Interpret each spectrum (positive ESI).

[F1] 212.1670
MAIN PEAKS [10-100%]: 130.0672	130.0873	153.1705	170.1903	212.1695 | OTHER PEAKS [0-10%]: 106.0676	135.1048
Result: Formula candidates: C12H22NO2+ (score 0.25, explains 58%). Retention time: 13.4 min.

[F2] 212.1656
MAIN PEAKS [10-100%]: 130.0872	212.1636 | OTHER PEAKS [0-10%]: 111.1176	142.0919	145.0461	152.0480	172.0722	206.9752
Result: C12H22NO2+; most likely C12H21NO2 as [M+H]+. No structure assigned. Estimated probability 0.74. Retention time: 13.5 min.
Peak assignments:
  111.1176 = C8H15+
  130.0872 = C6H12NO2+ (loss of C6H10)
  212.1636 = C12H22NO2+ precursor

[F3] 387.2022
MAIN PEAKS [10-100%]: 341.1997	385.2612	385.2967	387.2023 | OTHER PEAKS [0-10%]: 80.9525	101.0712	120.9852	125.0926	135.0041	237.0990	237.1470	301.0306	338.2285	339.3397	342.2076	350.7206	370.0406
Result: Losses from the precursor: CH2O2 to 341.1997. By mass alone: 101.0712 C4H9N2O+. Retention time: 13.5 min.

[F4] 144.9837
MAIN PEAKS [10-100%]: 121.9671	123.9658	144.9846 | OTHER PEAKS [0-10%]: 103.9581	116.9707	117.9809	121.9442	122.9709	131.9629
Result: Reads as inorganic or metal-containing ion. Estimated probability 0.80. Retention time: 13.5 min.

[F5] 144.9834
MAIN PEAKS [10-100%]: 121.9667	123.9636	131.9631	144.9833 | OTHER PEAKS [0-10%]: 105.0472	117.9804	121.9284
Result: Reads as inorganic or metal-containing ion. Estimated probability 0.80. Retention time: 13.5 min.

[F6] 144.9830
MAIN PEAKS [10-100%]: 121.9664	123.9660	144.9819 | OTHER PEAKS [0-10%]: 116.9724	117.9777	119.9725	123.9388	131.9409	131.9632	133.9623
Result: Reads as inorganic or metal-containing ion. Estimated probability 0.80. Retention time: 13.6 min.

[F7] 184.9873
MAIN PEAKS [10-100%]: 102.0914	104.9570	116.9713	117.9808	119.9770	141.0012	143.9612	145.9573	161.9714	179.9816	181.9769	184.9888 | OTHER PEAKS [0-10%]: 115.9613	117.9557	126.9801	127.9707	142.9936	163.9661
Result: Reads as inorganic or metal-containing ion. Estimated probability 0.80. Retention time: 13.6 min.

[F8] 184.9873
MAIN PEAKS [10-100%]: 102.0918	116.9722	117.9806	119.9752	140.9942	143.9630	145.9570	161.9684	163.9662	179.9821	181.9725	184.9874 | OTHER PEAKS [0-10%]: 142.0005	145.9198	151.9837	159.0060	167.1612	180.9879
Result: Reads as inorganic or metal-containing ion. Estimated probability 0.80. Retention time: 13.6 min.

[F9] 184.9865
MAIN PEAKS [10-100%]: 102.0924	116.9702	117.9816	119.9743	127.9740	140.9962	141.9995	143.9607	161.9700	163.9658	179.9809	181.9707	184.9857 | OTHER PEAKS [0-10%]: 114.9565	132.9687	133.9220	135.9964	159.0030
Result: Reads as inorganic or metal-containing ion. Estimated probability 0.80. Retention time: 13.7 min.

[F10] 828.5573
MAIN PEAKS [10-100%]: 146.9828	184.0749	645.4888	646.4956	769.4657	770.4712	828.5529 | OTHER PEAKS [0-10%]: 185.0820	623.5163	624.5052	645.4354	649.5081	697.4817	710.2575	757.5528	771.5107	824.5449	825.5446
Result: C48H79NO8P+; most likely C48H78NO8P as [M+H]+. No structure assigned. Estimated probability 0.86. Retention time: 13.7 min.
Peak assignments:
  184.0749 = C5H15NO4P+
  185.0820 = C9H13O4+
  646.4956 = C39H69NO4P+
  828.5529 = C48H79NO8P+ precursor

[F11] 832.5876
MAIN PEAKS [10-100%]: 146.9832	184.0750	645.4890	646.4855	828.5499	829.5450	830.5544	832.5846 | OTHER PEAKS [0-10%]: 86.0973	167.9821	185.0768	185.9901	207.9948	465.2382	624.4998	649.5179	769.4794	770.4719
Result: Likely the lipid PC 40:7 (C48H82NO8P, [M+H]+). Estimated probability 0.85. Retention time: 13.7 min.
Peak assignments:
  86.0973 = C5H12N+
  645.4890 = C36H70O7P+
  646.4855 = C35H69NO7P+
  832.5846 = C48H83NO8P+ precursor

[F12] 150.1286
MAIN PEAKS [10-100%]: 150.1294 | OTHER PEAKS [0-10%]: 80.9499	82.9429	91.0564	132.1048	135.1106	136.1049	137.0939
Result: Tentative composition C10H16N+. Retention time: 13.7 min.

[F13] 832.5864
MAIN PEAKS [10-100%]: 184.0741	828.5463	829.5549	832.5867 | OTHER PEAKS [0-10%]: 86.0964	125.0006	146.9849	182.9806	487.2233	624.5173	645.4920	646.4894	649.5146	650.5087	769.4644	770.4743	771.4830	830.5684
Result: C48H83NO8P+; most likely C48H82NO8P as [M+H]+. No structure assigned. Class: Glycerophospholipids. Estimated probability 0.94. Retention time: 13.8 min.
Peak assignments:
  125.0006 = C2H6O4P+
  146.9849 = C4H4O4P+
  184.0741 = C5H15NO4P+
  624.5173 = C37H71NO4P+
  645.4920 = C36H70O7P+
  646.4894 = C35H69NO7P+
  832.5867 = C48H83NO8P+ precursor

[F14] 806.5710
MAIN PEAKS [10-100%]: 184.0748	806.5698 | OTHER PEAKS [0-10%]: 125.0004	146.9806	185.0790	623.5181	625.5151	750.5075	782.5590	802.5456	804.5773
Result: C46H81NO8P+; most likely C46H80NO8P as [M+H]+. No structure assigned. This scan alone may not settle the call. Estimated probability 0.88. Retention time: 13.8 min.
Peak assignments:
  125.0004 = C2H6O4P+
  184.0748 = C5H15NO4P+
  806.5698 = C46H81NO8P+ precursor

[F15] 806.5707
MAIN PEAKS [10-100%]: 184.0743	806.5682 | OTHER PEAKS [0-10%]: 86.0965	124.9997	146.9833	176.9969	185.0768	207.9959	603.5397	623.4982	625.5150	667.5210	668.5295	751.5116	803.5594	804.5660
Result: C46H81NO8P+; most likely C46H80NO8P as [M+H]+. No structure assigned. Estimated probability 0.90. Retention time: 13.8 min.
Peak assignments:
  184.0743 = C5H15NO4P+
  806.5682 = C46H81NO8P+ precursor

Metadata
Organism: Mus musculus
Acquired on: maXis
Material: fetal brain
Treatment: poly I:C, Streptococcus
Title: CalTech murine model autism study 2nd set
Tags: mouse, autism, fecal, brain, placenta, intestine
